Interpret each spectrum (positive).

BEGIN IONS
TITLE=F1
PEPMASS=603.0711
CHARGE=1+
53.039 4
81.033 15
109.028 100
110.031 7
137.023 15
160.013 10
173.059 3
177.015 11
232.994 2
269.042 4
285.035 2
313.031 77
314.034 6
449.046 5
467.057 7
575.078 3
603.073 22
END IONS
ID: Small ions: 109.028 C6H5O2+, 81.033 C5H5O+. No confident formula. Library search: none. It comes off at 0.7 min.

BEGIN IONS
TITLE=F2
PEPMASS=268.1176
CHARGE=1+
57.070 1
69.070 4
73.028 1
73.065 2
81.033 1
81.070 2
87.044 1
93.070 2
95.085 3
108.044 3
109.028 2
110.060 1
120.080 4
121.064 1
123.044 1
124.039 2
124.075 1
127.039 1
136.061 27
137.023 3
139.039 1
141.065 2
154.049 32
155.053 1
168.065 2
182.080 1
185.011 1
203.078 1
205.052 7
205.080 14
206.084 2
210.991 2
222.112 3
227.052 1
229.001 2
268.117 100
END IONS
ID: Ion formula probably C13H18NO5+. A better scan would help confirm this. It comes off at 0.5 min.

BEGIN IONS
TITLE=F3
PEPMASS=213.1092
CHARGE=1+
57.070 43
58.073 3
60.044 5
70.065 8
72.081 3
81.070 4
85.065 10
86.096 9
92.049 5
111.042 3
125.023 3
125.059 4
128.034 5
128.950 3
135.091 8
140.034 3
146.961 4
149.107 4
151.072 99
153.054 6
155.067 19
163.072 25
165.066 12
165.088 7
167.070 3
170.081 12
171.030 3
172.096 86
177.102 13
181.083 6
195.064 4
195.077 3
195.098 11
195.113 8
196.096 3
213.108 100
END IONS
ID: Losses from the precursor: H2O to 195.098. Small ions: 172.096 C8H14NO3+, 170.081 C8H12NO3+, 153.054 C8H9O3+, 135.091 C8H11N2+, 92.049 C6H6N+, 85.065 C5H9O+, 70.065 C4H8N+, 57.070 C4H9+. No confident formula. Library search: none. It comes off at 0.6 min.

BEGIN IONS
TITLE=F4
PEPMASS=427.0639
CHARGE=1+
53.039 4 C4H5+
81.033 17 C5H5O+
109.028 100 C6H5O2+
110.031 4
137.023 24 C7H5O3+
138.054 5
173.059 7 C11H9O2+
189.054 3
199.038 4 C12H7O3+
201.091 3
217.049 2
227.070 6 C14H11O3+
229.085 2
245.044 6 C13H9O5+
273.075 6
END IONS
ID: Ion formula probably C21H15O10+. Estimated probability 0.58. It comes off at 0.7 min.

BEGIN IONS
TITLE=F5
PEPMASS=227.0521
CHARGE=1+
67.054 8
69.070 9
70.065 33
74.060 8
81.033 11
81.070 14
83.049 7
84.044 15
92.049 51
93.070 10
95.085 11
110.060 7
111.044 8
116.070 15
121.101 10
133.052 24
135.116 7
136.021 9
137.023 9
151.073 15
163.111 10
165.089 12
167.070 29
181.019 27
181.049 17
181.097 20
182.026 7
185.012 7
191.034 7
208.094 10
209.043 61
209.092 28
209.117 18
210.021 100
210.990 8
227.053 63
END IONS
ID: Small ions: 111.044 C6H7O2+, 92.049 C6H6N+, 84.044 C4H6NO+, 83.049 C5H7O+, 81.033 C5H5O+, 74.060 C3H8NO+, 69.070 C5H9+, 67.054 C5H7+. No confident formula. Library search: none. It comes off at 0.5 min.

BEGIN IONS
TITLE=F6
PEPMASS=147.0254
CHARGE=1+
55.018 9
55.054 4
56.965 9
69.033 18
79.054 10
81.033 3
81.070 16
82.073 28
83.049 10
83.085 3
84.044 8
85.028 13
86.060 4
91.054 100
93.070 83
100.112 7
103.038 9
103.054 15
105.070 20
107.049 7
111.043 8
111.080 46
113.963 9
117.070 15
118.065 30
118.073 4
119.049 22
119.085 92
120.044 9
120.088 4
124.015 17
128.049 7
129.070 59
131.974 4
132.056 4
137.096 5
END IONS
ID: No confident formula. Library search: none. It comes off at 0.6 min.

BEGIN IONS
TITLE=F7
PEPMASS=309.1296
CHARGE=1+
85.028 6 C4H5O2+
127.039 3
136.061 100 C5H6N5+
137.023 2
138.055 2
175.059 2
176.042 2
207.065 3
224.000 2
231.065 3
242.011 4
309.130 90 C12H17N6O4+ (precursor)
END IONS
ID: C12H17N6O4+; most likely C12H16N6O4 as [M+H]+. No structure assigned. Estimated probability 0.78. It comes off at 0.5 min.
Structure candidates for C12H16N6O4 [M+H]+, most likely first: NECA, CCNC(=O)C1OC(n2cnc3c(N)ncnc32)C(O)C1O 0.27; CC(=N)OCC1OC(n2cnc3c(N)ncnc32)C(O)C1O (in silico) 0.03; other 0.70

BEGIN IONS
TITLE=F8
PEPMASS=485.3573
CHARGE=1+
53.039 2
81.033 9 C5H5O+
84.081 8 C5H10N+
102.091 13 C5H12NO+
109.028 60 C6H5O2+
110.031 11
128.107 3
137.023 12 C7H5O3+
138.026 4
167.001 2
169.097 2
184.169 100 C11H22NO+
185.011 4
185.173 6
210.991 4
229.001 4
285.180 4 C14H25N2O4+
302.195 3
385.269 7 C20H37N2O5+
485.357 46 C26H49N2O6+ (precursor)
END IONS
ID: Ion formula probably C26H49N2O6+. A better scan would help confirm this. Estimated probability 0.72. It comes off at 0.6 min.
Structure candidates for C26H48N2O6 [M+H]+, most likely first: CC(O)N1C(C)(C)CC(OC(=O)CCC(=O)OC2CC(C)(C)N(C(C)O)C(C)(C)C2)CC1(C)C 0.17; CC1(C)CC(OC(=O)CCC(=O)OC2CC(C)(C)N(CCO)C(C)(C)C2)CC(C)(C)N1CCO 0.07; CCON1C(C)(C)CC(OC(=O)CCC(=O)OC2CC(C)(C)N(OCC)C(C)(C)C2)CC1(C)C 0.06; other 0.70

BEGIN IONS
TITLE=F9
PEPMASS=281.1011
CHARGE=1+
53.039 3
55.054 3
67.054 3
69.070 6 C5H9+
72.081 7
79.054 4 C6H7+
81.033 20 C5H5O+
81.070 46 C6H9+
83.049 4
83.085 5 C6H11+
85.064 3
91.054 2
93.070 3
95.085 5 C7H11+
97.065 2
97.101 6 C7H13+
109.028 100 C6H5O2+
109.064 21 C7H9O+
109.101 3
110.031 5
111.116 3
127.039 12 C6H7O3+
127.075 7 C7H11O2+
133.101 2
136.075 6
137.023 28 C7H5O3+
139.038 6 C7H7O3+
147.116 2
155.033 31 C7H7O4+
239.088 7
241.068 5
241.104 4
245.226 4
253.106 6 C13H17O5+ loss of CO
263.236 3
281.101 13 C14H17O6+ (precursor)
END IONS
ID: Ion formula probably C14H17O6+. Estimated probability 0.82. It comes off at 0.6 min.
Structure candidates for C14H16O6 [M+H]+, most likely first: applanatumol Z, COC(=O)C1CCC(O)C1C(=O)c1cc(O)ccc1O 0.12; CC1CCC(=O)C=CC(=O)OC(C)C(=O)C=CC(=O)O1 0.09; 4-prop-2-enoyloxybutyl 2,5-dihydroxybenzoate, C=CC(=O)OCCCCOC(=O)c1cc(O)ccc1O 0.06; other 0.73

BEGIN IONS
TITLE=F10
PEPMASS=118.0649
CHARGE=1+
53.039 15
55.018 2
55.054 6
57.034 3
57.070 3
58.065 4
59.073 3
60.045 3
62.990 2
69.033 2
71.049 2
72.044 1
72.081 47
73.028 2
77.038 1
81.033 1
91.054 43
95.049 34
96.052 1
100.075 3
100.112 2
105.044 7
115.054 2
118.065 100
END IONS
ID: Ion formula probably C8H8N+. It comes off at 0.6 min.

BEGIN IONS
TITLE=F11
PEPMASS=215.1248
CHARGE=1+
57.070 3
76.075 5 C3H10NO+
81.033 3
86.096 3
92.049 4
93.070 7
95.049 5
95.085 3
109.028 6
109.064 4
111.044 3
116.107 9
119.085 6
123.080 3
137.023 9
137.059 4
137.096 3
139.072 100
147.080 4
151.073 29
153.088 9
155.033 32
155.070 5
165.091 4
169.061 3
171.098 4
172.096 20
173.044 7
173.100 4
179.070 16
179.105 4
183.012 2
185.012 4
197.079 11
210.991 4
215.124 42 C7H15N6O2+ (precursor)
END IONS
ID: [M+H]+ of C7H14N6O2; best candidate, uncertain: 2-N,4-N-bis(methoxymethyl)-1,3,5-triazine-2,4,6-triamine, COCNc1nc(N)nc(NCOC)n1. Class: Triazines. A better scan would help confirm this. Estimated probability 0.61. It comes off at 0.6 min.
Structure candidates for C7H14N6O2 [M+H]+, most likely first: 2-N,4-N-bis(methoxymethyl)-1,3,5-triazine-2,4,6-triamine, COCNc1nc(N)nc(NCOC)n1 0.61; 2-N,2-N-bis(methoxymethyl)-1,3,5-triazine-2,4,6-triamine, COCN(COC)c1nc(N)nc(N)n1 0.09; other 0.30

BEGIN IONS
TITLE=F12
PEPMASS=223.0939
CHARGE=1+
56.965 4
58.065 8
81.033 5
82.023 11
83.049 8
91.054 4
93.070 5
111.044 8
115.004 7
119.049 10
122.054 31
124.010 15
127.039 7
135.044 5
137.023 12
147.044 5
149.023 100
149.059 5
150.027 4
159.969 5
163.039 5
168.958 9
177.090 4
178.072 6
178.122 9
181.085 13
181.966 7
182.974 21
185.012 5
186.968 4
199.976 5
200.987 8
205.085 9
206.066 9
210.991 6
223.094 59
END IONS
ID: Ion formula probably C10H16NaO4+. A better scan would help confirm this. It comes off at 0.5 min.

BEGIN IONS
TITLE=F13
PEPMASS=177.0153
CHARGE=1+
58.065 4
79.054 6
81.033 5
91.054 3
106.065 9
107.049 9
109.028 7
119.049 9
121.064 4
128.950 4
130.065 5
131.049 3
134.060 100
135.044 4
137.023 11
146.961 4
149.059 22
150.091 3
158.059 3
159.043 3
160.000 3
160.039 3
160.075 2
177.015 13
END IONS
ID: Ion formula probably C7H6NaO4+. Some main peaks are unassigned, so the spectrum may be mixed. It comes off at 0.6 min.

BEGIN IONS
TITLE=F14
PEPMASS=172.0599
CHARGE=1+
53.039 7 C4H5+
55.054 7 C4H7+
67.054 21 C5H7+
71.013 18 C3H3O2+
81.033 100 C5H5O+ loss of C2H5NO3
81.070 14 C6H9+ loss of CHNO4
83.049 17 C5H7O+ loss of C2H3NO3
83.085 7
85.028 7 C4H5O2+ loss of C3H5NO2
89.071 10
93.033 7 C6H5O+ loss of CH5NO3
93.070 15
95.049 23 C6H7O+ loss of CH3NO3
95.085 7
97.065 9 C6H9O+ loss of CHNO3
100.075 6
107.085 8
107.950 7
109.028 91 C6H5O2+ loss of CH5NO2
109.065 13
109.101 20
111.044 31 C6H7O2+ loss of CH3NO2
111.080 10
113.023 7 C5H5O3+ loss of C2H5NO
113.059 6 C6H9O2+ loss of CHNO2
125.059 13
125.961 12
127.039 25 C6H7O3+ loss of CH3NO
127.075 7
130.966 16
137.023 11 C7H5O3+ loss of H2O + NH3
139.038 9
148.977 56
150.014 7
153.090 11
155.033 26 C7H7O4+ loss of NH3
END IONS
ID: C7H10NO4+; most likely C7H6O4 as [M+NH4]+. No structure assigned. Estimated probability 0.77. It comes off at 0.7 min.

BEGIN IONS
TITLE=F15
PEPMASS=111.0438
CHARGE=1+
53.039 7 C4H5+ loss of C2H2O2
54.042 2
55.018 15 C3H3O+ loss of C3H4O
55.054 54 C4H7+ loss of C2O2
56.058 2
62.990 5
63.998 3
65.006 5
65.039 15 C5H5+ loss of CH2O2
67.054 13 C5H7+ loss of CO2
68.049 7
69.033 3 C4H5O+ loss of C2H2O
79.054 2
80.057 3
81.070 8
82.041 2
82.073 5
83.013 9 C4H3O2+ loss of C2H4
83.049 75 C5H7O+ loss of CO
83.085 2
84.052 2
87.004 6
91.054 24
93.033 5 C6H5O+ loss of H2O
93.070 52
94.073 2
95.049 10
105.044 2
111.044 100 C6H7O2+ (precursor)
END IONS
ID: C6H7O2+; most likely C6H6O2 as [M+H]+. No structure assigned. Estimated probability 0.77. It comes off at 0.6 min.
Structure candidates for C6H6O2 [M+H]+, most likely first: Resorcinol, Oc1cccc(O)c1 0.11; Hydroquinone, Oc1ccc(O)cc1 0.06; other 0.83

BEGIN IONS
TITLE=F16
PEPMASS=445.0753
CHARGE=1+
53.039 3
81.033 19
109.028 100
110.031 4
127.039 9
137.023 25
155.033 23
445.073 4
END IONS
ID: Small ions: 155.033 C7H7O4+, 127.039 C6H7O3+, 109.028 C6H5O2+, 81.033 C5H5O+. Formula candidates: C13H23N2O11P2+, score 0.20. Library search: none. It comes off at 0.7 min.

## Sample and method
Species: Alternaria
Mass spectrometer: Q Exactive
Study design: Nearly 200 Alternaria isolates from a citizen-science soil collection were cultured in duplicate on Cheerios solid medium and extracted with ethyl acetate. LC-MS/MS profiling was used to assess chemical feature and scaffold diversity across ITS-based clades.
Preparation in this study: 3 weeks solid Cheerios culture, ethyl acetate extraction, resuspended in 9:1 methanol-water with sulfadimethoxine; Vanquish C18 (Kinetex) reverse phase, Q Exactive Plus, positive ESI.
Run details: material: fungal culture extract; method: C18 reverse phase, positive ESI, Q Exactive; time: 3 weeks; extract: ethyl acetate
Title: Chemical and Genetic Fungal Diversity
Repository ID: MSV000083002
